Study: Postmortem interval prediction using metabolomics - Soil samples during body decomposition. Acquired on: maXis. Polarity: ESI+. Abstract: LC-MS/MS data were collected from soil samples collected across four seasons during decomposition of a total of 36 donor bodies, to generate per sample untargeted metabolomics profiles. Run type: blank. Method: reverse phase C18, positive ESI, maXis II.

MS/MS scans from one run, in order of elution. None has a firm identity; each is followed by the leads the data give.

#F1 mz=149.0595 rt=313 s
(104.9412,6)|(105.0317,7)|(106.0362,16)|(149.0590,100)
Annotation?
Ion formula probably C9H9O2+. May be an in-source fragment.

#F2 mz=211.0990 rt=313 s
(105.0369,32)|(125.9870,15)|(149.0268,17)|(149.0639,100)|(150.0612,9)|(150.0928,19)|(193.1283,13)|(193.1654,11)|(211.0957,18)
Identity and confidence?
Tentative formulas, best first: C8H19O4S+ (52% of fragment height).

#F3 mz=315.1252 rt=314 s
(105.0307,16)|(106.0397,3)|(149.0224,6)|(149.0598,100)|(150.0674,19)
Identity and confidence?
[M+H]+ of C18H18O5, probably Diethylene glycol dibenzoate, O=C(OCCOCCOC(=O)c1ccccc1)c1ccccc1.
Possible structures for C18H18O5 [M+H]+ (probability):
  Diethylene glycol dibenzoate, O=C(OCCOCCOC(=O)c1ccccc1)c1ccccc1 88%
  other 12%
Peak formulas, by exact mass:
  149.0598 = C9H9O2+ (*CCOC(=O)c1ccccc1)
  149.0224 = C8H5O3+

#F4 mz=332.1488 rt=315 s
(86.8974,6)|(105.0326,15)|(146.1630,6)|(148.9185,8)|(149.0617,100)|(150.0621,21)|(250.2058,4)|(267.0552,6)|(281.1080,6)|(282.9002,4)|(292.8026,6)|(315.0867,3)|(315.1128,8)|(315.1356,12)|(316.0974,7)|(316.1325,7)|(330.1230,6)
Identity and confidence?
The ion is C18H22NO5+. A better scan would help confirm this. Some main peaks are unassigned, so the spectrum may be mixed.

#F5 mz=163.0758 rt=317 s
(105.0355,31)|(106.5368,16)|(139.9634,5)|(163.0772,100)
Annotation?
The ion is C10H11O2+. A better scan would help confirm this.

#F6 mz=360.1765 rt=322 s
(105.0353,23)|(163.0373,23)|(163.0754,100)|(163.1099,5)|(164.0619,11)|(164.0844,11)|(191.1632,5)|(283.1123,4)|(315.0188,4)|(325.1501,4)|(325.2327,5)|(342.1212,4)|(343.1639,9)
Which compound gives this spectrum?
Tentatively Di(propylene glycol) dibenzoate, CC(COCC(C)OC(=O)c1ccccc1)OC(=O)c1ccccc1 (C20H22O5, [M+NH4]+).
Possible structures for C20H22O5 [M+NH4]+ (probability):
  Di(propylene glycol) dibenzoate, CC(COCC(C)OC(=O)c1ccccc1)OC(=O)c1ccccc1 53%
  other 47%
Peak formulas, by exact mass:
  163.1099 = C11H15O+
  163.0754 = C10H11O2+
  163.0373 = C9H7O3+
  105.0353 = C7H5O+

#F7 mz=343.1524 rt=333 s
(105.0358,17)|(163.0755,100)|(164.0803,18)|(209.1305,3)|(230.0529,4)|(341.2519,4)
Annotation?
Tentatively Di(propylene glycol) dibenzoate, CC(COCC(C)OC(=O)c1ccccc1)OC(=O)c1ccccc1 (C20H22O5, [M+H]+). A better scan would help confirm this.
Possible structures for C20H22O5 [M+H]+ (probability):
  Di(propylene glycol) dibenzoate, CC(COCC(C)OC(=O)c1ccccc1)OC(=O)c1ccccc1 50%
  3-(3-benzoyloxypropoxy)propyl benzoate, O=C(OCCCOCCCOC(=O)c1ccccc1)c1ccccc1 6%
  2-(2-benzoyloxypropoxy)propyl benzoate, CC(COC(=O)c1ccccc1)OCC(C)OC(=O)c1ccccc1 6%
  other 38%
Peak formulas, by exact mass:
  163.0755 = C10H11O2+

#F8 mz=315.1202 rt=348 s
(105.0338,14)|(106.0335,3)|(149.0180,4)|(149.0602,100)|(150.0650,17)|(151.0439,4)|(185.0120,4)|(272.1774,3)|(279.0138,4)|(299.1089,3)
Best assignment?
[M+H]+ of C18H18O5, probably Diethylene glycol dibenzoate, O=C(OCCOCCOC(=O)c1ccccc1)c1ccccc1. A better scan would help confirm this.
Possible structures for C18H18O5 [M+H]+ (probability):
  Diethylene glycol dibenzoate, O=C(OCCOCCOC(=O)c1ccccc1)c1ccccc1 86%
  other 14%
Peak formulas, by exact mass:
  149.0602 = C9H9O2+ (*CCOC(=O)c1ccccc1)
  105.0338 = C7H5O+ benzoyl
